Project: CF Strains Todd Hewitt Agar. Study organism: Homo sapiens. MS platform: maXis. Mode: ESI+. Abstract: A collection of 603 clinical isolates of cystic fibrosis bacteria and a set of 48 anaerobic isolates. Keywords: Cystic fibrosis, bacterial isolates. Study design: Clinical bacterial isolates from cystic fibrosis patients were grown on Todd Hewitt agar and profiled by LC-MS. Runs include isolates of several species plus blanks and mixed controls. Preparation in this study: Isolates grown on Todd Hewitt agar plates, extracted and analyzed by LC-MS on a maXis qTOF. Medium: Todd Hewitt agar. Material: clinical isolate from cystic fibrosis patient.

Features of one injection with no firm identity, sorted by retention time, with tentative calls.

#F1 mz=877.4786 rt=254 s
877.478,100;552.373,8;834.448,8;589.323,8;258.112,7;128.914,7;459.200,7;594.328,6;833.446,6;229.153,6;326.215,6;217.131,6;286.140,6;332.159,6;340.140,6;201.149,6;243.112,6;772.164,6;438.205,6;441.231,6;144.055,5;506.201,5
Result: Tentative composition C43H66N8NaO10+. Another ion of the same compound would help confirm this. Confidence 0.70.
Assigned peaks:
  144.055 C8H6N3+
  201.149 C11H21O3+
  258.112 C15H16NO3+
  877.478 C43H66N8NaO10+ precursor

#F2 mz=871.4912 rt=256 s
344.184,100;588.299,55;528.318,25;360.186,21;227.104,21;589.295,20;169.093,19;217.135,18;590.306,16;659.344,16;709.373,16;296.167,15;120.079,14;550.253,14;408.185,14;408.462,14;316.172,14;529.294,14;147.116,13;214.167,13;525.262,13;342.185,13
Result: Tentative composition C43H67N8O11+. A better scan would help confirm this. Confidence 0.74.
Assigned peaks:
  120.079 C8H10N+
  147.116 C11H15+

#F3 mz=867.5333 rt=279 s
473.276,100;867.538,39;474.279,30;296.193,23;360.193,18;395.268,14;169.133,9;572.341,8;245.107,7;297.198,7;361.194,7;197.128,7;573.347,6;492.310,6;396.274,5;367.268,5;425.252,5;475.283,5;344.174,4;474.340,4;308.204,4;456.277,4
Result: C45H71N8O9+; most likely C45H70N8O9 as [M+H]+. No structure assigned. Confidence 0.76.
Assigned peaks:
  169.133 C9H17N2O+
  197.128 C10H17N2O2+
  296.193 C10H26N5O5+
  867.538 C45H71N8O9+ precursor

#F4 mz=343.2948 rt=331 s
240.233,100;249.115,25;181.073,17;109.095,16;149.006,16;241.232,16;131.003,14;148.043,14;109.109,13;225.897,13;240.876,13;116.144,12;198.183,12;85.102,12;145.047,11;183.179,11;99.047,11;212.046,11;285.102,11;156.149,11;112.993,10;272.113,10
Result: Tentative composition C19H39N2O3+. Much of the strong signal is not assigned to this ion.

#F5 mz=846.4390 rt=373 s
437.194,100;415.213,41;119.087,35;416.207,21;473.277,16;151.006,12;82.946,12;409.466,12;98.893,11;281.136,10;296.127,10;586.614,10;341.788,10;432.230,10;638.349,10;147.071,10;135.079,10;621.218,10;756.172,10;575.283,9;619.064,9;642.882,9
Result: Tentative composition C48H64NO12+. Another ion of the same compound would help confirm this. Confidence 0.71.
Assigned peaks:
  135.079 C9H11O+
  281.136 C15H21O5+
  296.127 C18H18NO3+
  416.207 C23H30NO6+
  432.230 C31H30NO+
  437.194 C26H29O6+
  575.283 C31H43O10+

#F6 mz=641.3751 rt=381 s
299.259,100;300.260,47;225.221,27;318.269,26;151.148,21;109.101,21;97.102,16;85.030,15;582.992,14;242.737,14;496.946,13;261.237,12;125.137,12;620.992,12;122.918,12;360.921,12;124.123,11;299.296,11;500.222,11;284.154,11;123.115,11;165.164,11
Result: Tentative composition C30H57O14+.

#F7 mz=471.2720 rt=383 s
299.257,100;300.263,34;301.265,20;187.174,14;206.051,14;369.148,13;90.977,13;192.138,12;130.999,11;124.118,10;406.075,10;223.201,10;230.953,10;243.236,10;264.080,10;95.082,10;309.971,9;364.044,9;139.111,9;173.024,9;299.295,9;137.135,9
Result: Probably LPG 15:0, C21H43O9P, as [M+H]+.

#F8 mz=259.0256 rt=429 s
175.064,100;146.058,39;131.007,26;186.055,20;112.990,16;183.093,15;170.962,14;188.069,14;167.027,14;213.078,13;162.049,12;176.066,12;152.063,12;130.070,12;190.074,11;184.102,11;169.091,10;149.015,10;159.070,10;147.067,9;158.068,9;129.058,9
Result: Reads as metal adduct ion. A better scan would help confirm this. Confidence 0.78.

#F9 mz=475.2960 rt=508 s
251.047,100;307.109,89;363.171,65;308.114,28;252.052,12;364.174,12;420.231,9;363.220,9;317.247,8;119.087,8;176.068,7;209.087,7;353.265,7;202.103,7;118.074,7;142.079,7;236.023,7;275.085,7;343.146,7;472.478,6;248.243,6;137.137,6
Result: Tentative composition C28H44O4P+. Class: Organic phosphoric acids and derivatives. Confidence 0.90.
Assigned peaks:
  307.109 C16H20O4P+
  363.171 C20H28O4P+

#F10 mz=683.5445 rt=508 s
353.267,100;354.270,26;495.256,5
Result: Composition C38H76NaO8+; not identified further. A better scan would help confirm this. Confidence 0.91.

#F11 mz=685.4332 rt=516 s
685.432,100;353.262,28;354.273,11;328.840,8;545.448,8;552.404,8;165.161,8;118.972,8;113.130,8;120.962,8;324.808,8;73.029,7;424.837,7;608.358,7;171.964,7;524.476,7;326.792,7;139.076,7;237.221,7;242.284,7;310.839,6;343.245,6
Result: Tentative composition C42H63NaO4P+. Another ion of the same compound would help confirm this.

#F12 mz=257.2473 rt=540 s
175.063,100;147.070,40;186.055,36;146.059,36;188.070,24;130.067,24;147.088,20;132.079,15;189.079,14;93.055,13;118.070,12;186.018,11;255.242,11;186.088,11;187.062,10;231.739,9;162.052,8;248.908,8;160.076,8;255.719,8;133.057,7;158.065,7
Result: Tentative composition C16H33O2+. Much of the strong signal is not assigned to this ion.

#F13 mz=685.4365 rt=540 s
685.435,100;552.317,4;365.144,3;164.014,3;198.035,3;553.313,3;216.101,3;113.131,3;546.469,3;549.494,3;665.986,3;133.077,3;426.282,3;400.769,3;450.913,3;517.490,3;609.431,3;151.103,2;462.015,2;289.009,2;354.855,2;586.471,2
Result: Composition C42H63NaO4P+; not identified further. Another ion of the same compound would help confirm this.

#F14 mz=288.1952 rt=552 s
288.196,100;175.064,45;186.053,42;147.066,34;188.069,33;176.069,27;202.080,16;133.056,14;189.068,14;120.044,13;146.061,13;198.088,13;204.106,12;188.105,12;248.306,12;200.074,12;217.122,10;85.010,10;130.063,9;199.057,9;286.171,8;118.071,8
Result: Composition C18H26NO2+; not identified further.

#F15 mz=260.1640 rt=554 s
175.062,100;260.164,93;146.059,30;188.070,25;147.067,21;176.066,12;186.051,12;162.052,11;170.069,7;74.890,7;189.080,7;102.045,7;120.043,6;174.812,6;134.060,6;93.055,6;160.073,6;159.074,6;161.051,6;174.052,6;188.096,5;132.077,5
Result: C16H22NO2+; most likely C16H21NO2 as [M+H]+. No structure assigned. Class: Quinolines and derivatives. Confidence 0.89.
Chance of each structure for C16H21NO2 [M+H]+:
  0.20 2-heptyl-3-hydroxy-4(1H)-Quinolone, CCCCCCCc1nc2ccccc2c(O)c1O
  0.80 other
Assigned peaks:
  120.043 C7H6NO+
  134.060 C8H8NO+
  146.059 C9H8NO+
  188.070 C11H10NO2+
  260.164 C16H22NO2+ precursor

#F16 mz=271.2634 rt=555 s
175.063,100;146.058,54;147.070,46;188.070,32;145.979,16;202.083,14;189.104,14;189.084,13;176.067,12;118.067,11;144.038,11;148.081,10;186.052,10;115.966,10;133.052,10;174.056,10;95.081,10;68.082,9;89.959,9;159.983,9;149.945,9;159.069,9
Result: Tentative composition C17H35O2+. Much of the strong signal is not assigned to this ion.

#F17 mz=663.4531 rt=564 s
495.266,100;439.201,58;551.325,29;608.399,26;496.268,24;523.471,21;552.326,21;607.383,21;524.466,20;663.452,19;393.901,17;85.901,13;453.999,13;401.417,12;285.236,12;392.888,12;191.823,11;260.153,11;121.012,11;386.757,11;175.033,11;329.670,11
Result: C42H64O4P+; most likely C42H63O4P as [M+H]+. No structure assigned.

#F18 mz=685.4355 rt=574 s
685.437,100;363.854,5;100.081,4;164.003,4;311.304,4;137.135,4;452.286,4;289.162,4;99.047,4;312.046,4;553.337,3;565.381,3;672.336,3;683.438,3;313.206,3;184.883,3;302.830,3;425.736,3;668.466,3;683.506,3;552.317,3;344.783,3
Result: Composition C42H63NaO4P+; not identified further. Another ion of the same compound would help confirm this.

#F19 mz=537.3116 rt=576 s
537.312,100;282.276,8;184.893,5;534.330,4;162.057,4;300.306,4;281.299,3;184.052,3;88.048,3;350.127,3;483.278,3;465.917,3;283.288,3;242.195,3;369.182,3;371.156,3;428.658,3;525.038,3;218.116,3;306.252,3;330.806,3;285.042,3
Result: Tentative composition C31H47NaO4P+. Another ion of the same compound would help confirm this.

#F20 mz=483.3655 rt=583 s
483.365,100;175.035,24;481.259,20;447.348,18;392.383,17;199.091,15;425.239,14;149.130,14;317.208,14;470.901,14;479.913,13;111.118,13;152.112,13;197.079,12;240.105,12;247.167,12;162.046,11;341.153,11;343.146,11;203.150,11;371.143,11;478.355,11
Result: Tentative composition C26H52NaO6+. Another ion of the same compound would help confirm this.

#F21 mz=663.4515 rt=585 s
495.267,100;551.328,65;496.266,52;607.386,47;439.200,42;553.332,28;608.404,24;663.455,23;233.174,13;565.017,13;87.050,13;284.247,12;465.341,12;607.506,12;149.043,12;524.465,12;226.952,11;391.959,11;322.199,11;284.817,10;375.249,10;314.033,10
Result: C42H64O4P+; most likely C42H63O4P as [M+H]+. No structure assigned. Confidence 0.83.
Chance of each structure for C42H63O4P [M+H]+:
  0.43 Tris(2,4-di-tert-butylphenyl)phosphate, CC(C)(C)c1ccc(OP(=O)(Oc2ccc(C(C)(C)C)cc2C(C)(C)C)Oc2ccc(C(C)(C)C)cc2C(C)(C)C)c(C(C)(C)C)c1
  0.08 tris(2,6-ditert-butylphenyl) phosphate, CC(C)(C)c1cccc(C(C)(C)C)c1OP(=O)(Oc1c(C(C)(C)C)cccc1C(C)(C)C)Oc1c(C(C)(C)C)cccc1C(C)(C)C
  0.49 other
Assigned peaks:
  439.200 C26H32O4P+
  495.267 C30H40O4P+
  551.328 C34H48O4P+
  607.386 C38H56O4P+
  663.455 C42H64O4P+ precursor

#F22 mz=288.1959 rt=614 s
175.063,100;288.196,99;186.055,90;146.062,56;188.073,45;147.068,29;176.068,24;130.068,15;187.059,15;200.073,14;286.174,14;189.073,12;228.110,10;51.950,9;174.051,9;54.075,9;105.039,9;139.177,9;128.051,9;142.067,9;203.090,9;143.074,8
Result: Composition C18H26NO2+; not identified further. A better scan would help confirm this. Much of the strong signal is not assigned to this ion.
